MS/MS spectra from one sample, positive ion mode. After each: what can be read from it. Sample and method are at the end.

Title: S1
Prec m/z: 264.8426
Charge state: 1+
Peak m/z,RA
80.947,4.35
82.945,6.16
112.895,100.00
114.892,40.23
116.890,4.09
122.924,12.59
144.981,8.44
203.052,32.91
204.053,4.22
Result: Likely inorganic or metal-containing ion. Observed at 0.5 min.

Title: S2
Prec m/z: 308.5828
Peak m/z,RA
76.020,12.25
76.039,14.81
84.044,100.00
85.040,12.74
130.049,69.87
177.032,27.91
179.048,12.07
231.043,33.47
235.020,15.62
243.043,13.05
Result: Not annotated. Observed at 1.3 min.

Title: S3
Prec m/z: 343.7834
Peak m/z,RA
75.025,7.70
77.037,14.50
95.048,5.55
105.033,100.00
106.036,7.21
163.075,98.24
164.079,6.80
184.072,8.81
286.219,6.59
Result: Not annotated. Observed at 9.4 min.

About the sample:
Organism or sample type: Mus musculus
Mass spectrometer: impact II
This injection: method: reversed-phase C18, positive mode, Impact II QTOF; material: erythrocytes
Title: Analysis of dietary 13C6 isotope tracing through untargeted metabolomics - Reversephasepositive part
Repository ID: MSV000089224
